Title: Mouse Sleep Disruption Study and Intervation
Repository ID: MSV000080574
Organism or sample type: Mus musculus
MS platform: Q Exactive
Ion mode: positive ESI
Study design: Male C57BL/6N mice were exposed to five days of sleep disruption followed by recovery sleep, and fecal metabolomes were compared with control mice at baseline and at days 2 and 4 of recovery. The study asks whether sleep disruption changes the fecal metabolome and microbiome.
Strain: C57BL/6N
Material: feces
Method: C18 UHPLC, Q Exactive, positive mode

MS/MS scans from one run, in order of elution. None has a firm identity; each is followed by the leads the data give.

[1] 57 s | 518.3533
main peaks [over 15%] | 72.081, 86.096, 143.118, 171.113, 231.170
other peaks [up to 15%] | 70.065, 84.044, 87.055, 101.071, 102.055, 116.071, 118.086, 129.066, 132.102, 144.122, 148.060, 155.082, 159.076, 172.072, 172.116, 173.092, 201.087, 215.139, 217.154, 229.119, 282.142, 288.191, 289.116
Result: Fragments with one fitting formula: 173.092 C7H13N2O3+, 118.086 C5H12NO2+, 116.071 C5H10NO2+, 102.055 C4H8NO2+, 101.071 C4H9N2O+, 87.055 C3H7N2O+, 86.096 C5H12N+, 84.044 C4H6NO+, 72.081 C4H10N+, 70.065 C4H8N+. Formula: undetermined. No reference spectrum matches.

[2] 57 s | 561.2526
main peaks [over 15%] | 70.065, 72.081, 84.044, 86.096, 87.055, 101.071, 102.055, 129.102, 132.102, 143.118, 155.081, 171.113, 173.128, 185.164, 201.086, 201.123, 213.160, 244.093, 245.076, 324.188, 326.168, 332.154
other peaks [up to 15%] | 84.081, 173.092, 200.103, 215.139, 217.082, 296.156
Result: Fragments with one fitting formula: 173.092 C7H13N2O3+, 102.055 C4H8NO2+, 101.071 C4H9N2O+, 87.055 C3H7N2O+, 86.096 C5H12N+, 84.081 C5H10N+, 84.044 C4H6NO+, 72.081 C4H10N+, 70.065 C4H8N+. Tentative formulas, best first: C21H41N2O15+ (score 0.10, explains 100%). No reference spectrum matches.

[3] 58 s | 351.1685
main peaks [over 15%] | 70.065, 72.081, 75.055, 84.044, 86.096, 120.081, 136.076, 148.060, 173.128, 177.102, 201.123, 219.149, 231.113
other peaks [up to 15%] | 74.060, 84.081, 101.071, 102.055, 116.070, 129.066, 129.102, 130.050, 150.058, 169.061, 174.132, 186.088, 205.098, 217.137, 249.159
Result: Fragments with one fitting formula: 169.061 C7H9N2O3+, 130.050 C5H8NO3+, 129.066 C5H9N2O2+, 116.070 C5H10NO2+, 102.055 C4H8NO2+, 101.071 C4H9N2O+, 86.096 C5H12N+, 84.081 C5H10N+, 84.044 C4H6NO+, 75.055 C2H7N2O+, 74.060 C3H8NO+, 72.081 C4H10N+, 70.065 C4H8N+. Tentative formulas, best first: C21H23N2O3+ (score 0.12, explains 91%). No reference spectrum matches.

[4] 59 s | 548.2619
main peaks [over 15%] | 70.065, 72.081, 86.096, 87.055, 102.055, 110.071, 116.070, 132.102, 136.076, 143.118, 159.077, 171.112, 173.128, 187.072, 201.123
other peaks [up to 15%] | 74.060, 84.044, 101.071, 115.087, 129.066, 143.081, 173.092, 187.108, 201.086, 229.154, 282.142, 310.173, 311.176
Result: Fragments with one fitting formula: 173.092 C7H13N2O3+, 143.118 C7H15N2O+, 143.081 C6H11N2O2+, 129.066 C5H9N2O2+, 116.070 C5H10NO2+, 115.087 C5H11N2O+, 102.055 C4H8NO2+, 101.071 C4H9N2O+, 87.055 C3H7N2O+, 86.096 C5H12N+, 84.044 C4H6NO+, 74.060 C3H8NO+, 72.081 C4H10N+, 70.065 C4H8N+. Formula: undetermined. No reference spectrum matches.

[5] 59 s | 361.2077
main peaks [over 15%] | 72.081 [C4H10N+], 74.060 [C3H8NO+], 84.044 [C4H6NO+], 86.096 [C5H12N+], 119.081 [C4H11N2O2+], 132.102 [C6H14NO2+], 140.070 [C7H10NO2+], 184.108 [C8H14N3O2+], 185.092 [C8H13N2O3+], 195.076 [C9H11N2O3+], 212.103 [C9H14N3O3+], 230.113 [C9H16N3O4+], 343.197 [C15H27N4O5+]
other peaks [up to 15%] | 56.050 [C3H6N+], 70.065 [C4H8N+], 83.060 [C4H7N2+], 84.081 [C5H10N+], 101.071 [C4H9N2O+], 129.102, 143.118 [C7H15N2O+], 159.076 [C6H11N2O3+], 187.144 [C9H19N2O2+], 213.087 [C9H13N2O4+], 215.139 [C10H19N2O3+], 233.149 [C10H21N2O4+], 242.149 [C11H20N3O3+], 243.133 [C11H19N2O4+], 283.128 [C13H19N2O5+]
Result: Tentatively Thr-Gln-Ile, CCC(C)C(NC(=O)C(CCC(N)=O)NC(=O)C(N)C(C)O)C(=O)O or a related isomer (C15H28N4O6, [M+H]+). Estimated probability 0.51.
Chance of each structure for C15H28N4O6 [M+H]+: 17% Thr-Gln-Leu, CC(C)CC(NC(=O)C(CCC(N)=O)NC(=O)C(N)C(C)O)C(=O)O; 9% Thr-Gln-Ile, CCC(C)C(NC(=O)C(CCC(N)=O)NC(=O)C(N)C(C)O)C(=O)O; 74% none of these

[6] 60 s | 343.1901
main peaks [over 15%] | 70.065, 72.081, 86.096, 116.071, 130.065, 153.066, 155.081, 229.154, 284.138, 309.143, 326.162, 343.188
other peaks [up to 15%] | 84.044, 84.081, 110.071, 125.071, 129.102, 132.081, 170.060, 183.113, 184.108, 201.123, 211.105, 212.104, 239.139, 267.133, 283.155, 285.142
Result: Fragments with one fitting formula: 132.081 C9H10N+, 130.065 C9H8N+, 116.071 C5H10NO2+, 86.096 C5H12N+, 84.081 C5H10N+, 84.044 C4H6NO+, 72.081 C4H10N+, 70.065 C4H8N+. Formula: undetermined. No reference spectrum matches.

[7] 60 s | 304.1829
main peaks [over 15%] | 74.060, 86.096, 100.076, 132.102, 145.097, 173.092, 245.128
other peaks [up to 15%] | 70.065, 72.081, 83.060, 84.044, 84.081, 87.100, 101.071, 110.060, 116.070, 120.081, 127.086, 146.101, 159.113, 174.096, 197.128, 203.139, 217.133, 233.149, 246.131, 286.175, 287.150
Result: Fragments with one fitting formula: 101.071 C4H9N2O+, 86.096 C5H12N+, 84.081 C5H10N+, 84.044 C4H6NO+, 83.060 C4H7N2+, 74.060 C3H8NO+, 72.081 C4H10N+, 70.065 C4H8N+. Formula: undetermined. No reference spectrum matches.

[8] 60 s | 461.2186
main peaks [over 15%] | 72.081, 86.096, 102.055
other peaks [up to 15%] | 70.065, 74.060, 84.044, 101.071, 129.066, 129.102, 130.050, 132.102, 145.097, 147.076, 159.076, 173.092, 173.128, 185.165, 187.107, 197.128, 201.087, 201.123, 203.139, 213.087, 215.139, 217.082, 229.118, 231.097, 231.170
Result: Fragments with one fitting formula: 147.076 C5H11N2O3+, 145.097 C6H13N2O2+, 130.050 C5H8NO3+, 129.066 C5H9N2O2+, 102.055 C4H8NO2+, 101.071 C4H9N2O+, 86.096 C5H12N+, 84.044 C4H6NO+, 74.060 C3H8NO+, 72.081 C4H10N+, 70.065 C4H8N+. Tentative formulas, best first: C26H29N4O4+ (score 0.10, explains 95%). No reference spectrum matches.

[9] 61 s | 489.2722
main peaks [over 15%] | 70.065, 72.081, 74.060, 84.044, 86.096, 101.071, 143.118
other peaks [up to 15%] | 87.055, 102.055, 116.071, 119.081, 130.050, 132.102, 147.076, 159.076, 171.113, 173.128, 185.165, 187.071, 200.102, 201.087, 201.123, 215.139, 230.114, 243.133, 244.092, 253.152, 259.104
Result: Fragments with one fitting formula: 147.076 C5H11N2O3+, 132.102 C6H14NO2+, 130.050 C5H8NO3+, 119.081 C4H11N2O2+, 116.071 C5H10NO2+, 102.055 C4H8NO2+, 101.071 C4H9N2O+, 87.055 C3H7N2O+, 86.096 C5H12N+, 84.044 C4H6NO+, 74.060 C3H8NO+, 72.081 C4H10N+, 70.065 C4H8N+. Formula: undetermined. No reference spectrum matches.

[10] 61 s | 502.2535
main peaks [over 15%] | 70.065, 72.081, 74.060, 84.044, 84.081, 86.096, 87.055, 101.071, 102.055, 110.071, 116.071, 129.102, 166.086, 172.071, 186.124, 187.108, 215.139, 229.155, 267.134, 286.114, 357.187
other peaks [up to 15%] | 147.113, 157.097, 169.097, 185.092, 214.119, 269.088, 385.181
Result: Fragments with one fitting formula: 147.113 C6H15N2O2+, 116.071 C5H10NO2+, 102.055 C4H8NO2+, 101.071 C4H9N2O+, 87.055 C3H7N2O+, 86.096 C5H12N+, 84.081 C5H10N+, 84.044 C4H6NO+, 74.060 C3H8NO+, 72.081 C4H10N+, 70.065 C4H8N+. Tentative formulas, best first: C26H36N3O7+ (score 0.12, explains 96%). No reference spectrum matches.

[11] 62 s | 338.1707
main peaks [over 15%] | 72.081 [C4H10N+], 86.096 [C5H12N+], 120.081, 129.102, 136.076, 157.097 [C7H13N2O2+], 165.055 [C9H9O3+], 166.086 [C9H12NO2+], 182.081 [C9H12NO3+], 191.118 [C11H15N2O+]
other peaks [up to 15%] | 70.065 [C4H8N+], 74.060 [C3H8NO+], 84.044 [C4H6NO+], 84.081 [C5H10N+], 101.071 [C4H9N2O+], 121.084, 127.050 [C5H7N2O2+], 130.106, 159.113 [C7H15N2O2+], 173.128 [C8H17N2O2+], 188.070 [C11H10NO2+], 192.121, 219.113 [C12H15N2O2+], 221.129 [C12H17N2O2+], 226.080, 229.098 [C13H13N2O2+], 249.123 [C13H17N2O3+], 320.160 [C16H22N3O4+]
Result: Tentatively Thr-Ala-Phe, CC(NC(=O)C(N)C(C)O)C(=O)NC(Cc1ccccc1)C(=O)O or a related isomer (C16H23N3O5, [M+H]+). Estimated probability 0.51.

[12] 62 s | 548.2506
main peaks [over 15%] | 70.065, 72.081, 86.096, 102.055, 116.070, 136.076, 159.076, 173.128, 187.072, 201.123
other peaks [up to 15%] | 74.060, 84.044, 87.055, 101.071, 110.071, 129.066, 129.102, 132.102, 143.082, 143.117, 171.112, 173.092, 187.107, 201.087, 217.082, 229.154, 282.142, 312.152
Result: Fragments with one fitting formula: 173.092 C7H13N2O3+, 159.076 C6H11N2O3+, 129.066 C5H9N2O2+, 116.070 C5H10NO2+, 102.055 C4H8NO2+, 101.071 C4H9N2O+, 87.055 C3H7N2O+, 86.096 C5H12N+, 84.044 C4H6NO+, 74.060 C3H8NO+, 72.081 C4H10N+, 70.065 C4H8N+. Formula: undetermined. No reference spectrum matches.

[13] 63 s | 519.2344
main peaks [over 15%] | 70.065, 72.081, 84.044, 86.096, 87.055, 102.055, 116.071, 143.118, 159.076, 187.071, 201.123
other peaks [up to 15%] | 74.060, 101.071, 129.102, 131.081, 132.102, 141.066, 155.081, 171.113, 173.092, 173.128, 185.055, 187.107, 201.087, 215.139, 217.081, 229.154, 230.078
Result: Fragments with one fitting formula: 173.092 C7H13N2O3+, 159.076 C6H11N2O3+, 141.066 C6H9N2O2+, 131.081 C5H11N2O2+, 116.071 C5H10NO2+, 102.055 C4H8NO2+, 101.071 C4H9N2O+, 87.055 C3H7N2O+, 86.096 C5H12N+, 84.044 C4H6NO+, 74.060 C3H8NO+, 72.081 C4H10N+, 70.065 C4H8N+. Formula: undetermined. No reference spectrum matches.

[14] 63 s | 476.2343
main peaks [over 15%] | 70.065 [C4H8N+], 72.081 [C4H10N+], 74.060 [C3H8NO+], 84.044 [C4H6NO+], 86.096 [C5H12N+], 87.055 [C3H7N2O+], 101.071 [C4H9N2O+], 102.055 [C4H8NO2+], 132.102 [C6H14NO2+], 159.077 [C6H11N2O3+], 187.071 [C7H11N2O4+], 197.128 [C10H17N2O2+], 201.123 [C9H17N2O3+], 216.098 [C8H14N3O4+], 243.133 [C11H19N2O4+]
other peaks [up to 15%] | 60.045 [C2H6NO+], 116.071 [C5H10NO2+], 129.066 [C5H9N2O2+], 136.076, 143.118 [C7H15N2O+], 171.077 [C7H11N2O3+], 173.092 [C7H13N2O3+], 199.071 [C8H11N2O4+], 215.138 [C10H19N2O3+], 217.082 [C8H13N2O5+], 229.118 [C10H17N2O4+], 244.092 [C9H14N3O5+], 345.140 [C13H21N4O7+]
Result: Tentative composition C19H34N5O9+. Estimated probability 0.53.

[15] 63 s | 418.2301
main peaks [over 15%] | 70.065 [C4H8N+], 72.081 [C4H10N+], 74.060 [C3H8NO+], 86.096 [C5H12N+], 173.128 [C8H17N2O2+], 185.165 [C10H21N2O+], 201.087 [C8H13N2O4+], 201.123 [C9H17N2O3+]
other peaks [up to 15%] | 60.045 [C2H6NO+], 84.044 [C4H6NO+], 90.055 [C3H8NO2+], 101.071 [C4H9N2O+], 102.055 [C4H8NO2+], 131.081 [C5H11N2O2+], 132.102 [C6H14NO2+], 141.066 [C6H9N2O2+], 143.118 [C7H15N2O+], 157.061 [C6H9N2O3+], 159.077 [C6H11N2O3+], 187.144 [C9H19N2O2+], 189.123 [C8H17N2O3+], 203.066 [C7H11N2O5+], 203.102 [C8H15N2O4+], 213.160 [C11H21N2O2+], 216.098 [C8H14N3O4+], 217.155 [C10H21N2O3+], 229.118 [C10H17N2O4+], 243.134 [C11H19N2O4+]
Result: Tentative composition C17H32N5O7+. This scan alone may not settle the call. Estimated probability 0.68.

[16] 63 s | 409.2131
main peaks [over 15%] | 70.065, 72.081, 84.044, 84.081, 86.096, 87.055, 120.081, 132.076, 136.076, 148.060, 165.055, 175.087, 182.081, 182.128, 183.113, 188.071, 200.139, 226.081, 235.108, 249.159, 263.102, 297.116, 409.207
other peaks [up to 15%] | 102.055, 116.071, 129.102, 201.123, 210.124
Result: Fragments with one fitting formula: 116.071 C5H10NO2+, 102.055 C4H8NO2+, 87.055 C3H7N2O+, 86.096 C5H12N+, 84.081 C5H10N+, 84.044 C4H6NO+, 72.081 C4H10N+, 70.065 C4H8N+. Formula: undetermined. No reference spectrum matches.

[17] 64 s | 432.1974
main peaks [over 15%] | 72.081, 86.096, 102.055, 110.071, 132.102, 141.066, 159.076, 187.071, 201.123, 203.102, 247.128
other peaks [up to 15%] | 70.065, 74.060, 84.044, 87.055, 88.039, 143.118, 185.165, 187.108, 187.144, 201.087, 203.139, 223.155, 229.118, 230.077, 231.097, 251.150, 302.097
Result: Fragments with one fitting formula: 159.076 C6H11N2O3+, 141.066 C6H9N2O2+, 102.055 C4H8NO2+, 88.039 C3H6NO2+, 87.055 C3H7N2O+, 86.096 C5H12N+, 84.044 C4H6NO+, 74.060 C3H8NO+, 72.081 C4H10N+, 70.065 C4H8N+. Tentative formulas, best first: C18H30N3O9+ (score 0.25, explains 100%); C19H34N3O4S2+ (score 0.10, explains 100%). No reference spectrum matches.

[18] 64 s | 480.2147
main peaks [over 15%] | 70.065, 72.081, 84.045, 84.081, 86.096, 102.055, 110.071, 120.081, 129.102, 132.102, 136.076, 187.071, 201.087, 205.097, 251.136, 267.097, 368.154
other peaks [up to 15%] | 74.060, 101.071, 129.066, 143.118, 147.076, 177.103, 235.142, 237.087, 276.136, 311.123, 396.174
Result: Fragments with one fitting formula: 147.076 C5H11N2O3+, 143.118 C7H15N2O+, 129.066 C5H9N2O2+, 102.055 C4H8NO2+, 101.071 C4H9N2O+, 86.096 C5H12N+, 84.081 C5H10N+, 84.045 C4H6NO+, 74.060 C3H8NO+, 72.081 C4H10N+, 70.065 C4H8N+. Formula: undetermined. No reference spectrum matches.

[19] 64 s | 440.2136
main peaks [over 15%] | 70.065 [C4H8N+], 72.081 [C4H10N+], 74.060 [C3H8NO+], 84.044 [C4H6NO+], 84.081 [C5H10N+], 86.096 [C5H12N+], 101.071, 110.071, 120.081, 129.102, 136.076, 166.086 [C9H12NO2+], 173.128, 182.081 [C9H12NO3+], 188.070 [C11H10NO2+], 201.123, 215.140, 327.127 [C12H23O10+], 440.211 [C18H34NO11+ precursor]
other peaks [up to 15%] | 102.055 [C4H8NO2+], 121.084, 128.107 [C7H14NO+], 140.068, 159.076, 209.104 [C11H15NO3+•], 235.108, 237.123, 369.175 [C15H29O10+]
Result: Tentative composition C18H34NO11+. Another ion of the same compound would help confirm this. Estimated probability 0.56.
